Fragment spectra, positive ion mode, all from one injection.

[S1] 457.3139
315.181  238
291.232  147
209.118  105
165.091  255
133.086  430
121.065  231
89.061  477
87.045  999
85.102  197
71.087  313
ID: Small ions: 89.061 C4H9O2+, 87.045 C4H7O2+, 85.102 C6H13+, 71.087 C5H11+. Candidate ion formulas, none certain: C25H45O7+ (91% of fragment height). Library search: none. Observed at 16.0 min.

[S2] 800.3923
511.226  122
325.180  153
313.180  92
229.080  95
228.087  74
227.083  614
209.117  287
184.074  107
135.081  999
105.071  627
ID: Small ions: 105.071 C8H9+. No confident formula. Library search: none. Observed at 16.1 min.

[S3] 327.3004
282.279  363 (C18H36NO+ (loss of CH3NO))
133.086  183
98.985  742
89.072  687 (C3H9N2O+)
89.061  319
86.097  86 (C5H12N+)
73.029  139 (C3H5O2+)
72.045  496 (C3H6NO+)
71.061  999 (C3H7N2+)
60.046  92
ID: Likely formula C19H38N2O2 ([M+H]+, ion C19H39N2O2+). (p = 0.85). Observed at 16.4 min.

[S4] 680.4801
608.395  115
607.391  217 (C38H56O4P+ (loss of C4H11N))
552.332  286
551.329  699 (C34H48O4P+)
497.272  43
496.270  320
495.266  999 (C30H40O4P+)
439.203  130 (C26H32O4P+)
89.061  46
59.050  85 (C3H7O+)
ID: [M+NH4]+ of C42H63O4P, probably Tris(2,4-di-tert-butylphenyl)phosphate, CC(C)(C)c1ccc(OP(=O)(Oc2ccc(C(C)(C)C)cc2C(C)(C)C)Oc2ccc(C(C)(C)C)cc2C(C)(C)C)c(C(C)(C)C)c1. (p = 0.78). Observed at 16.1 min.
Ranked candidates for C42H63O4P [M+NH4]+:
  0.78 Tris(2,4-di-tert-butylphenyl)phosphate, CC(C)(C)c1ccc(OP(=O)(Oc2ccc(C(C)(C)C)cc2C(C)(C)C)Oc2ccc(C(C)(C)C)cc2C(C)(C)C)c(C(C)(C)C)c1
  0.22 something else

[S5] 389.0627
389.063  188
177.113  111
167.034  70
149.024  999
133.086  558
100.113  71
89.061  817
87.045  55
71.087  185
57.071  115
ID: Small ions: 100.113 C6H14N+, 89.061 C4H9O2+, 87.045 C4H7O2+, 71.087 C5H11+, 57.071 C4H9+. Candidate ion formulas, none certain: C15H18O10P+ (91% of fragment height); C18H17N2O4S2+ (95% of fragment height). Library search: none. Observed at 16.2 min.

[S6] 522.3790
353.248  502
335.237  357
133.087  246
105.071  287 (C8H9+)
100.113  524 (C6H14N+)
89.061  999
87.045  490 (C4H7O2+)
85.102  199 (C6H13+)
71.087  451 (C5H11+)
57.071  227
ID: Ion formula probably C30H52NO6+. (p = 0.80). Observed at 16.1 min.

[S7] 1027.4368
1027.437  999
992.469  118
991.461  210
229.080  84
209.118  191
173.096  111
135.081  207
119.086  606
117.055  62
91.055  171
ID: Precursor loses HCl to 991.461. Small ions: 119.086 C9H11+, 117.055 C5H9O3+, 91.055 C7H7+. No confident formula. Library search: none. Observed at 16.0 min.

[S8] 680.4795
608.395  95
607.391  251 (C38H56O4P+ (loss of C4H11N))
553.336  45
552.332  289
551.329  745 (C34H48O4P+)
496.269  316
495.266  999 (C30H40O4P+)
439.203  143 (C26H32O4P+)
87.045  115
59.050  82 (C3H7O+)
ID: [M+NH4]+ of C42H63O4P, probably Tris(2,4-di-tert-butylphenyl)phosphate, CC(C)(C)c1ccc(OP(=O)(Oc2ccc(C(C)(C)C)cc2C(C)(C)C)Oc2ccc(C(C)(C)C)cc2C(C)(C)C)c(C(C)(C)C)c1. Likely class: Organic phosphoric acids and derivatives. (p = 0.78). Observed at 16.6 min.
Ranked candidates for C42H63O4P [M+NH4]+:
  0.78 Tris(2,4-di-tert-butylphenyl)phosphate, CC(C)(C)c1ccc(OP(=O)(Oc2ccc(C(C)(C)C)cc2C(C)(C)C)Oc2ccc(C(C)(C)C)cc2C(C)(C)C)c(C(C)(C)C)c1
  0.22 something else

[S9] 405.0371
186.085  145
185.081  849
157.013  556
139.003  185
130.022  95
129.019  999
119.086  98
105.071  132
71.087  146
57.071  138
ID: Small ions: 119.086 C9H11+, 105.071 C8H9+, 71.087 C5H11+, 57.071 C4H9+. No confident formula. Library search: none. Observed at 16.0 min.

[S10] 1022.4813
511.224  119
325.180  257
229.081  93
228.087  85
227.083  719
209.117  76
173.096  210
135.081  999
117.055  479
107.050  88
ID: Small ions: 117.055 C5H9O3+, 107.050 C7H7O+. No confident formula. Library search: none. Observed at 16.0 min.

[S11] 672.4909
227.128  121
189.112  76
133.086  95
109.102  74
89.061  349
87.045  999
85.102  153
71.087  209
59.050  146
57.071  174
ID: Small ions: 109.102 C8H13+, 89.061 C4H9O2+, 87.045 C4H7O2+, 85.102 C6H13+, 71.087 C5H11+, 59.050 C3H7O+, 57.071 C4H9+. No confident formula. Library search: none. Observed at 16.5 min.

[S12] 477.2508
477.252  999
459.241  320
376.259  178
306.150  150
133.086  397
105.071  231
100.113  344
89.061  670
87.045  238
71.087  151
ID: Precursor loses H2O to 459.241. Candidate ion formulas, none certain: C25H38N2O5P+ (90% of fragment height). If right, neutral C25H37N2O5P, [M+H]+. Assuming C25H38N2O5P+: fragment formulas: 459.241 C25H36N2O4P+, 105.071 C8H9+, 100.113 C6H14N+, 87.045 C4H7O2+, 71.087 C5H11+. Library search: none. Observed at 16.2 min.

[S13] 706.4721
551.328  457
496.270  179
495.266  593
247.206  216 (C17H27O+)
227.084  607
89.061  325 (C4H9O2+)
85.102  226 (C6H13+)
73.029  999 (C3H5O2+)
71.087  358 (C5H11+)
57.071  223 (C4H9+)
ID: The ion is C36H68NO12+. This scan alone may not settle the call. (p = 0.91). Observed at 16.1 min.

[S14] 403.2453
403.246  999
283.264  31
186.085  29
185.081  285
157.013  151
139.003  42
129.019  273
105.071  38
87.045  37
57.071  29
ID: Small ions: 105.071 C8H9+, 87.045 C4H7O2+, 57.071 C4H9+. Candidate ion formulas, none certain: C24H35O5+ (82% of fragment height); C22H36NaO5+ (82% of fragment height). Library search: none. Observed at 16.2 min.

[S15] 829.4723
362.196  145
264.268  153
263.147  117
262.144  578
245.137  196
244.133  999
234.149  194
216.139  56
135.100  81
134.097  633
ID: Small ions: 134.097 C9H12N+. No confident formula. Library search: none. Observed at 16.1 min.

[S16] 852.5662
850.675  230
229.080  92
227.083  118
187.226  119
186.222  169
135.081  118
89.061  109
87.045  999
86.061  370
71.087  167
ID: Small ions: 89.061 C4H9O2+, 87.045 C4H7O2+, 86.061 C4H8NO+, 71.087 C5H11+. No confident formula. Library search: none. Observed at 16.4 min.

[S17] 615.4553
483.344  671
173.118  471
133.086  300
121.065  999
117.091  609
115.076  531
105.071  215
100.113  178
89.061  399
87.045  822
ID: Small ions: 105.071 C8H9+, 100.113 C6H14N+, 89.061 C4H9O2+, 87.045 C4H7O2+. No confident formula. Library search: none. Observed at 16.0 min.

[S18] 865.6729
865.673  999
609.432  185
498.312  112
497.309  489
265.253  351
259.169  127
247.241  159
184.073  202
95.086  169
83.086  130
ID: Small ions: 95.086 C7H11+, 83.086 C6H11+. No confident formula. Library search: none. Observed at 16.5 min.

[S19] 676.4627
379.284  110 (C23H39O4+)
291.232  121 (C19H31O2+)
247.206  111 (C17H27O+)
133.086  70 (C6H13O3+)
100.113  101
89.060  158 (C4H9O2+)
87.045  999 (C4H7O2+)
71.087  213 (C5H11+)
59.050  100 (C3H7O+)
57.071  92 (C4H9+)
ID: Tentatively CCCCCCCCCc1ccc(OCCOCCOCCOCCOCCOCCOCCOCCOCCOC(C)=O)cc1 or a related isomer (C35H62O11, [M+NH4]+). Likely class: Phenol ethers. (p = 0.51). Observed at 16.3 min.
Ranked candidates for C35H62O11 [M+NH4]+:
  0.37 CCCCCCCCCc1ccc(OCCOCCOCCOCCOCCOCCOCCOCCOCCOC(C)=O)cc1
  0.10 CCCCCCCCCc1ccc(OCCOCCOCCOCCOCCOCCOCCOCCOCCC(=O)OC)cc1
  0.04 CCCCCCCCCc1ccc(OCCOCCOCCOCCOCCOCCOCCOCCOCCOCC=O)cc1
  0.49 something else

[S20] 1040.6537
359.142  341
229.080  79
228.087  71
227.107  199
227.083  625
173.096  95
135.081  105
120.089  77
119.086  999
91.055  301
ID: Small ions: 119.086 C9H11+, 91.055 C7H7+. No confident formula. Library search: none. Observed at 16.0 min.

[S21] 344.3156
344.315  45 (precursor)
284.267  36
283.263  161 (C18H35O2+ (loss of C2H7NO))
273.160  44
133.086  122
107.090  45
106.087  999 (C4H12NO2+)
89.061  204
88.077  496 (C4H10NO+)
70.066  52 (C4H8N+)
ID: Likely N,N-bis(2-hydroxyethyl)hexadecanamide, CCCCCCCCCCCCCCCC(=O)N(CCO)CCO or a close isomer (C20H41NO3, [M+H]+). Likely class: Fatty Acyls. (p = 0.76). Observed at 16.5 min.
Ranked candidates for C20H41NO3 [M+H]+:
  0.76 N,N-bis(2-hydroxyethyl)hexadecanamide, CCCCCCCCCCCCCCCC(=O)N(CCO)CCO
  0.24 something else

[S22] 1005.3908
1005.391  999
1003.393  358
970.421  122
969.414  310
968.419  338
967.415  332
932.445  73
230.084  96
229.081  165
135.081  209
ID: Precursor loses HCl to 969.414. Small ions: 135.081 C9H11O+. No confident formula. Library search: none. Observed at 16.4 min.

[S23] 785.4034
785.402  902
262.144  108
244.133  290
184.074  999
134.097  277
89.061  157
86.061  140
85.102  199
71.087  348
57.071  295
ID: Small ions: 134.097 C9H12N+, 89.061 C4H9O2+, 86.061 C4H8NO+, 85.102 C6H13+, 71.087 C5H11+, 57.071 C4H9+. No confident formula. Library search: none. Observed at 16.4 min.

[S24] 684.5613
119.086  999 (C9H11+)
117.092  220 (C6H13O2+)
90.092  172
89.061  724
87.045  168 (C4H7O2+)
85.102  656 (C6H13+)
73.066  228 (C4H9O+)
71.087  762 (C5H11+)
59.050  310 (C3H7O+)
57.071  620 (C4H9+)
ID: Likely formula C36H74O10 ([M+NH4]+, ion C36H78NO10+). Likely class: Organooxygen compounds. (p = 0.99). Observed at 16.5 min.
Ranked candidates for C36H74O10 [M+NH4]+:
  0.23 CCCCCCCCCCCCOCC(C)OCC(C)OCC(C)OCC(C)OCC(C)OCC(C)OCCOCCOCCO
  0.06 CCCCCCCCCCCCCCCCCCOCCOCCOCCOCCOCCOCCOCCOCCOCCO
  0.04 CCCCCCCCCCCCCCOCC(C)OCC(C)OCC(C)OCC(C)OCCOCCOCCOCCOCCO
  0.67 something else

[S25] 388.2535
177.113  111 (C8H17O4+)
153.055  68 (C8H9O3+)
134.090  44
133.086  637 (C6H13O3+)
107.050  67 (C7H7O+)
100.113  69
90.064  44
89.061  999 (C4H9O2+)
87.045  80 (C4H7O2+)
57.071  56 (C4H9+)
ID: [M+NH4]+ of C16H34O9, probably Octaethylene glycol, OCCOCCOCCOCCOCCOCCOCCOCCO. Likely class: Organooxygen compounds. This scan alone may not settle the call. (p = 0.83). Observed at 16.3 min.
Ranked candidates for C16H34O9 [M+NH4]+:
  0.83 Octaethylene glycol, OCCOCCOCCOCCOCCOCCOCCOCCO
  0.17 something else

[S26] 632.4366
291.232  87 (C19H31O2+)
247.205  85 (C17H27O+)
165.092  55 (C10H13O2+)
133.087  52 (C6H13O3+)
100.113  115
89.061  102 (C4H9O2+)
87.045  999 (C4H7O2+)
85.102  70 (C6H13+)
71.087  108 (C5H11+)
59.050  55 (C3H7O+)
ID: [M+NH4]+ of C33H58O10, probably CCCCCCCCCc1ccc(OCCOCCOCCOCCOCCOCCOCCOCCOC(C)=O)cc1. Likely class: Phenol ethers. (p = 0.70). Observed at 16.5 min.
Ranked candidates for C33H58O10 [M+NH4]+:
  0.70 CCCCCCCCCc1ccc(OCCOCCOCCOCCOCCOCCOCCOCCOC(C)=O)cc1
  0.04 CCCCCCCCCc1ccc(OCCOCCOCCOCCOCCOCCOCCOCCC(=O)OC)cc1
  0.26 something else

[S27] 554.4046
442.340  297
441.337  895 (C29H45O3+)
338.256  254
337.253  999
319.242  294
89.061  458
87.045  189 (C4H7O2+)
85.102  132 (C6H13+)
71.087  192 (C5H11+)
57.071  123 (C4H9+)
ID: Likely formula C31H52O7 ([M+NH4]+, ion C31H56NO7+). Likely class: Steroids and steroid derivatives. (p = 0.85). Observed at 16.2 min.

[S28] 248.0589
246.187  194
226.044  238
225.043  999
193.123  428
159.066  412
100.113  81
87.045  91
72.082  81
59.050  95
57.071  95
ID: Reads as siloxane background ion. (p = 0.95). Observed at 16.4 min.

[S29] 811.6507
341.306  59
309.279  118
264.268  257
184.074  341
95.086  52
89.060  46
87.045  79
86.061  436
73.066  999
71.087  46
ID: Small ions: 95.086 C7H11+, 87.045 C4H7O2+, 86.061 C4H8NO+, 73.066 C4H9O+. No confident formula. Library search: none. Observed at 16.5 min.

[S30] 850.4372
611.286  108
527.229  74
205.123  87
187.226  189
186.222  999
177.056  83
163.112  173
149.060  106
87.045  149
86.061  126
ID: Small ions: 87.045 C4H7O2+, 86.061 C4H8NO+. No confident formula. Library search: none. Observed at 16.3 min.

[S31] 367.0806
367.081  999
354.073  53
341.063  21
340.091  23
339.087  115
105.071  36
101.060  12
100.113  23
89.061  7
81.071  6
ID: Precursor loses CO to 339.087. Small ions: 105.071 C8H9+, 101.060 C5H9O2+, 100.113 C6H14N+, 89.061 C4H9O2+, 81.071 C6H9+. No confident formula. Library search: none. Observed at 16.3 min.

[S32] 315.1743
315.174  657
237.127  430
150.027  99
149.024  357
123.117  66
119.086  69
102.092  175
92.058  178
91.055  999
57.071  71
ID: Precursor loses C6H6 to 237.127. Small ions: 123.117 C9H15+, 119.086 C9H11+, 102.092 C5H12NO+, 91.055 C7H7+, 57.071 C4H9+. No confident formula. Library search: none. Observed at 16.1 min.

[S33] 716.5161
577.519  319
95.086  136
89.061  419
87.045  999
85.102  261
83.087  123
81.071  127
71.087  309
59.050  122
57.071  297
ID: Small ions: 95.086 C7H11+, 89.061 C4H9O2+, 87.045 C4H7O2+, 85.102 C6H13+, 83.087 C6H11+, 81.071 C6H9+, 71.087 C5H11+, 59.050 C3H7O+, 57.071 C4H9+. Candidate ion formulas, none certain: C39H74NO8S+ (100% of fragment height). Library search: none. Observed at 16.4 min.

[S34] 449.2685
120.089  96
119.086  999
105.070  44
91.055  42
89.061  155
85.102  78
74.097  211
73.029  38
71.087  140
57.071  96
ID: Small ions: 119.086 C9H11+, 89.061 C4H9O2+, 85.102 C6H13+, 74.097 C4H12N+, 71.087 C5H11+, 57.071 C4H9+. No confident formula. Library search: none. Observed at 16.4 min.

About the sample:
Sample origin: Fusarium fujikuroi
Mass spectrometer: Q Exactive
Run details: medium: low-nitrogen ICI medium (6 mM NH4NO3); treatment: unconditioned medium control; material: culture extract
Dataset: Fusarium
Repository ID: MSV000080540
